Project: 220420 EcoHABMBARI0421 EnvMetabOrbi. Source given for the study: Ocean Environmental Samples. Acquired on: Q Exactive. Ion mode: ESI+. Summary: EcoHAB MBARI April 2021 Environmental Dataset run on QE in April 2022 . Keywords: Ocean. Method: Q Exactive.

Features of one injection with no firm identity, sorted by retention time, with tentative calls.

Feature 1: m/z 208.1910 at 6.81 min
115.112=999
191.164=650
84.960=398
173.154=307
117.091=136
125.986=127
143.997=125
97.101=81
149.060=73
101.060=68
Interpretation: C10H26NO3+; most likely C10H22O3 as [M+NH4]+. No structure assigned. Class: Organooxygen compounds.
Candidates for C10H22O3 [M+NH4]+, with the chance of each: 1-(1-butoxypropan-2-yloxy)propan-2-ol, CCCCOCC(C)OCC(C)O, p=9% | 3-(3-butoxypropoxy)propan-1-ol, CCCCOCCCOCCCO (in silico), p=3% | something else, p=88%
Annotated peaks: m/z 191.164 C10H23O3+ | m/z 173.154 C10H21O2+ | m/z 115.112 C7H15O+ | m/z 101.060 C5H9O2+ | m/z 97.101 C7H13+

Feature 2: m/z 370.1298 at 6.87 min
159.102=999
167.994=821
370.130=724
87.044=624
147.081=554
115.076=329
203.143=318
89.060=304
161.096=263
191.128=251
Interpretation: Small ions: 159.102 C8H15O3+, 115.076 C6H11O2+, 89.060 C4H9O2+, 87.044 C4H7O2+. Possible markers: 89.060 (polyethylene glycol unit). No confident formula. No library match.

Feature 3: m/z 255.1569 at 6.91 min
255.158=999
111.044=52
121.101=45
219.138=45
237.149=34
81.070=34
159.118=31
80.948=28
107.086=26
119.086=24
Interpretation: No confident formula. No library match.

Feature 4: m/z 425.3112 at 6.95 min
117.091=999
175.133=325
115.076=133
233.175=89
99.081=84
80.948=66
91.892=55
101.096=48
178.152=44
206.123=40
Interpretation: [M+H]+ of C21H44O8; best candidate, uncertain: PPG (7), CC(O)COC(C)COC(C)COC(C)COC(C)COC(C)COC(C)CO. Class: Organooxygen compounds.
Candidates for C21H44O8 [M+H]+, with the chance of each: PPG (7), CC(O)COC(C)COC(C)COC(C)COC(C)COC(C)COC(C)CO, p=68% | CC(O)COCC(C)OCC(C)OCC(C)OCC(C)OCC(C)OCC(C)O, p=7% | OCCCOCCCOCCCOCCCOCCCOCCCOCCCO, p=6% | something else, p=19%
Annotated peaks: m/z 233.175 C12H25O4+ | m/z 175.133 C9H19O3+ | m/z 117.091 C6H13O2+ | m/z 115.076 C6H11O2+ | m/z 101.096 C6H13O+ | m/z 99.081 C6H11O+

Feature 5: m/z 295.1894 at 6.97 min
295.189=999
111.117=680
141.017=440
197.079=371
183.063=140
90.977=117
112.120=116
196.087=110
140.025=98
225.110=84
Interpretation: Small ions: 111.117 C8H15+. No confident formula. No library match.

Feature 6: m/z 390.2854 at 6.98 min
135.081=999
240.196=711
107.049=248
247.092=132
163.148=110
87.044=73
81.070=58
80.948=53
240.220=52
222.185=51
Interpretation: Ranked ion formulas (unconfirmed): C20H40NO6+ 0.85. Assuming C20H40NO6+: fragment formulas: 240.196 C14H26NO2+, 163.148 C12H19+, 135.081 C9H11O+, 107.049 C7H7O+, 87.044 C4H7O2+, 81.070 C6H9+. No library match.

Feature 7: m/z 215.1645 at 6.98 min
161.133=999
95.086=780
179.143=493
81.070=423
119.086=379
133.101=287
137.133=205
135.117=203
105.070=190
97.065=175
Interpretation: C12H23O3+; most likely C12H22O3 as [M+H]+. No structure assigned.
Annotated peaks: m/z 179.143 C12H19O+ | m/z 161.133 C12H17+ | m/z 137.133 C10H17+ | m/z 135.117 C10H15+ | m/z 133.101 C10H13+ | m/z 119.086 C9H11+ | m/z 105.070 C8H9+ | m/z 97.065 C6H9O+ | m/z 95.086 C7H11+ | m/z 81.070 C6H9+

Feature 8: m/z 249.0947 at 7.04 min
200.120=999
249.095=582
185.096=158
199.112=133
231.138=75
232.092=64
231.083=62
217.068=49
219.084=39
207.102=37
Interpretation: Likely calcium adduct ion: CaC8H21N2O2S+.

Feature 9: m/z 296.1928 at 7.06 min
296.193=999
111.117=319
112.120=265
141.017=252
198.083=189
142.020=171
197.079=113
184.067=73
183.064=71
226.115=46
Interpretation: Small ions: 111.117 C8H15+. No confident formula. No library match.

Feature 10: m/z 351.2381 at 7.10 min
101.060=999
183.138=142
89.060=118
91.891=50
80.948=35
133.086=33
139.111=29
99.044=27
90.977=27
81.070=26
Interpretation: Ion formula probably C17H35O7+.
Candidates for C17H34O7 [M+H]+, with the chance of each: CCCCOCCOCC1COCCOCCOCCOCCO1, p=11% | something else, p=89%
Annotated peaks: m/z 183.138 C11H19O2+ | m/z 101.060 C5H9O2+ | m/z 89.060 C4H9O2+

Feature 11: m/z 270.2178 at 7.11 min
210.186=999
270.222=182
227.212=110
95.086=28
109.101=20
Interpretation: C14H28N3O2+; most likely C14H27N3O2 as [M+H]+. No structure assigned.
Annotated peaks: m/z 227.212 C13H27N2O+ | m/z 210.186 C13H24NO+

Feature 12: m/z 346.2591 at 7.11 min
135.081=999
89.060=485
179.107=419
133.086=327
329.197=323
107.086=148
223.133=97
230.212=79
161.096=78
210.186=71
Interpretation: C18H36NO5+; most likely C18H32O5 as [M+NH4]+. No structure assigned.
Annotated peaks: m/z 230.212 C13H28NO2+ | m/z 210.186 C13H24NO+ | m/z 179.107 C11H15O2+ | m/z 161.096 C11H13O+ | m/z 135.081 C9H11O+ | m/z 107.086 C8H11+

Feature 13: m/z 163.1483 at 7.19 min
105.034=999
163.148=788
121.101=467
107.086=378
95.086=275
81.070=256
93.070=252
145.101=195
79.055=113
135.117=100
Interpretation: Ion formula probably C12H19+.
Annotated peaks: m/z 163.148 precursor | m/z 135.117 C10H15+ | m/z 121.101 C9H13+ | m/z 107.086 C8H11+ | m/z 95.086 C7H11+ | m/z 93.070 C7H9+ | m/z 81.070 C6H9+ | m/z 79.055 C6H7+

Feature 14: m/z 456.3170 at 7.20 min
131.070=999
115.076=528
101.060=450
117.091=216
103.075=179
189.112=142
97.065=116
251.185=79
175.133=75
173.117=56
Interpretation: C21H46NO9+; most likely C21H42O9 as [M+NH4]+. No structure assigned.
Annotated peaks: m/z 251.185 C12H27O5+ | m/z 189.112 C9H17O4+ | m/z 175.133 C9H19O3+ | m/z 173.117 C9H17O3+ | m/z 131.070 C6H11O3+ | m/z 117.091 C6H13O2+ | m/z 115.076 C6H11O2+ | m/z 103.075 C5H11O2+ | m/z 101.060 C5H9O2+ | m/z 97.065 C6H9O+

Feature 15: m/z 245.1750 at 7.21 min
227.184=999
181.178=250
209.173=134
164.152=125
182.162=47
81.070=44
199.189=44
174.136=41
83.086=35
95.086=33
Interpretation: Ion formula probably C13H25O4+. Some main peaks are unassigned, so the spectrum may be mixed.

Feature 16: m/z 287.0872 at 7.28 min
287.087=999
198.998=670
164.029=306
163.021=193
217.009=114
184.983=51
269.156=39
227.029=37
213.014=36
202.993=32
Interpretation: Ranked ion formulas (unconfirmed): C13H20O3PS+ 0.32. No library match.

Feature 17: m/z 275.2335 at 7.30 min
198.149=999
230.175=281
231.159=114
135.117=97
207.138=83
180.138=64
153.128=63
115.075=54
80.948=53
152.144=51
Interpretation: Ion formula probably C14H31N2O3+.
Annotated peaks: m/z 230.175 C12H24NO3+ | m/z 198.149 C11H20NO2+ | m/z 180.138 C11H18NO+ | m/z 135.117 C10H15+ | m/z 115.075 C6H11O2+

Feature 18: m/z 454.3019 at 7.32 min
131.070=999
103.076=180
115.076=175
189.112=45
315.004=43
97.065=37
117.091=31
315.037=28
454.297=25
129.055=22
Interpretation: Ion formula probably C21H44NO9+.
Annotated peaks: m/z 454.297 precursor | m/z 189.112 C9H17O4+ | m/z 131.070 C6H11O3+ | m/z 115.076 C6H11O2+ | m/z 103.076 C5H11O2+

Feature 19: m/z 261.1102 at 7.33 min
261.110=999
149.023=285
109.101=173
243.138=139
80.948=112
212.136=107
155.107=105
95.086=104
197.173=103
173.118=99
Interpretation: C13H18NaO4+; most likely C13H18O4 as [M+Na]+. No structure assigned. A better scan would help confirm this.
Annotated peaks: m/z 261.110 precursor | m/z 173.118 C9H17O3+ | m/z 155.107 C9H15O2+ | m/z 149.023 C8H5O3+ | m/z 109.101 C8H13+ | m/z 95.086 C7H11+

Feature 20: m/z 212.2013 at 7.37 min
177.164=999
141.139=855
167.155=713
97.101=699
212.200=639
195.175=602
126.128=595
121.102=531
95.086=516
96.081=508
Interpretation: Losses from the precursor: NH3 to 195.175, H2O + NH3 to 177.164. Small ions: 167.155 C10H19N2+, 141.139 C8H17N2+, 126.128 C8H16N+, 97.101 C7H13+, 96.081 C6H10N+, 95.086 C7H11+. No confident formula. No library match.

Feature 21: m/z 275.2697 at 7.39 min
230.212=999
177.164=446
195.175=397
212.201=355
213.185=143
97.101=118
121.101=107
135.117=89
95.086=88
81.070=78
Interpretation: Losses from the precursor: C2H7N to 230.212. Small ions: 97.101 C7H13+. Ranked ion formulas (unconfirmed): C15H35N2O2+ 0.17. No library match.

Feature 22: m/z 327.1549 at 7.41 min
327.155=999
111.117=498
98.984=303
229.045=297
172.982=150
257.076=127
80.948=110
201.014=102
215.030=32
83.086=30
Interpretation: Small ions: 111.117 C8H15+, 83.086 C6H11+. No confident formula. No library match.

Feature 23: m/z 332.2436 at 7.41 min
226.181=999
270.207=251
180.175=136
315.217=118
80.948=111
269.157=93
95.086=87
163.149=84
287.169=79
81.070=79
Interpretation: C17H34NO5+; most likely C17H33NO5 as [M+H]+. No structure assigned.
Annotated peaks: m/z 315.217 C17H31O5+ | m/z 270.207 C15H28NO3+ | m/z 226.181 C13H24NO2+ | m/z 180.175 C12H22N+ | m/z 163.149 C12H19+ | m/z 95.086 C7H11+ | m/z 81.070 C6H9+

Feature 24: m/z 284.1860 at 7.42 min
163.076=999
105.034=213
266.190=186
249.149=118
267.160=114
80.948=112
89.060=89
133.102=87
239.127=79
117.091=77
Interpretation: Ion formula probably C15H26NO4+.

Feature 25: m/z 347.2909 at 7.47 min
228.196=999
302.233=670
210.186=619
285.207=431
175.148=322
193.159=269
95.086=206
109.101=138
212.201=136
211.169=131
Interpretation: Losses from the precursor: C2H7N to 302.233. Small ions: 109.101 C8H13+, 95.086 C7H11+. Ranked ion formulas (unconfirmed): C18H39N2O4+ 0.18. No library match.

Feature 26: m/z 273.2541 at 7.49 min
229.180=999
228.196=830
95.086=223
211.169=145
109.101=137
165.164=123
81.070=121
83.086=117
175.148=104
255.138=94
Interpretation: Losses from the precursor: C2H7N to 228.196. Small ions: 165.164 C12H21+, 109.101 C8H13+, 95.086 C7H11+, 83.086 C6H11+, 81.070 C6H9+. No confident formula. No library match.

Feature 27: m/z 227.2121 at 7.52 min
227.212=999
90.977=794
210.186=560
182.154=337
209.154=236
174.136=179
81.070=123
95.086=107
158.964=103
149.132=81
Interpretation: C13H27N2O+; most likely C13H26N2O as [M+H]+. No structure assigned.

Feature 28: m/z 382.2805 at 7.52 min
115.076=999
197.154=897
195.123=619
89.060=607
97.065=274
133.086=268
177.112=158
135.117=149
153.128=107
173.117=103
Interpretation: Ion formula probably C18H40NO7+.
Annotated peaks: m/z 197.154 C12H21O2+ | m/z 195.123 C8H19O5+ | m/z 177.112 C8H17O4+ | m/z 173.117 C9H17O3+ | m/z 153.128 C10H17O+ | m/z 135.117 C10H15+ | m/z 133.086 C6H13O3+ | m/z 115.076 C6H11O2+ | m/z 97.065 C6H9O+ | m/z 89.060 C4H9O2+

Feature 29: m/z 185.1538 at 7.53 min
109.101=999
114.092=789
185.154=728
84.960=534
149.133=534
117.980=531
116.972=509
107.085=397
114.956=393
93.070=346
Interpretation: Ion formula probably C11H21O2+. This spectrum alone may not be enough to confirm it.

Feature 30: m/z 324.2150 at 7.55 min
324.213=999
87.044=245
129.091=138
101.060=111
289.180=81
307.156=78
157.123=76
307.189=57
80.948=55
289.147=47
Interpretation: Losses from the precursor: NH3 to 307.189. Small ions: 157.123 C9H17O2+, 129.091 C7H13O2+, 101.060 C5H9O2+, 87.044 C4H7O2+. Ranked ion formulas (unconfirmed): C16H31NNaO4+ 0.11. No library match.

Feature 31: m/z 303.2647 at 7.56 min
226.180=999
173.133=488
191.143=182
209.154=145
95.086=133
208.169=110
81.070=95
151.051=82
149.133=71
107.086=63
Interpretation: Small ions: 95.086 C7H11+, 81.070 C6H9+. Ranked ion formulas (unconfirmed): C16H35N2O3+ 0.14. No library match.

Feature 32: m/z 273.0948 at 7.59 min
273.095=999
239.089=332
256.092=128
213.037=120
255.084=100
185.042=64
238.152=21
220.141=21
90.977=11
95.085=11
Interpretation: Losses from the precursor: H2O to 255.084. Ranked ion formulas (unconfirmed): C10H18NaO7+ 0.54; C16H17O2S+ 0.41. The first would be C10H18O7 as [M+Na]+. Assuming C10H18NaO7+: fragments: 255.084 C10H16NaO6+, 213.037 C7H10NaO6+, 185.042 C6H10NaO5+. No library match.

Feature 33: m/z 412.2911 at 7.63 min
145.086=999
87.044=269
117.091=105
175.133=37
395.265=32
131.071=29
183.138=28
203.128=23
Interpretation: C19H42NO8+; most likely C19H38O8 as [M+NH4]+. No structure assigned.
Annotated peaks: m/z 145.086 C7H13O3+ | m/z 117.091 C6H13O2+ | m/z 87.044 C4H7O2+

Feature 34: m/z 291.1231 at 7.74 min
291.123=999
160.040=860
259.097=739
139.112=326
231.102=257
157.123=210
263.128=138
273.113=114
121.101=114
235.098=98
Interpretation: The ion is C16H19O5+.
Annotated peaks: m/z 291.123 precursor | m/z 273.113 C16H17O4+ | m/z 263.128 C15H19O4+ | m/z 259.097 C15H15O4+ | m/z 235.098 C13H15O4+ | m/z 231.102 C14H15O3+ | m/z 139.112 C9H15O+ | m/z 121.101 C9H13+
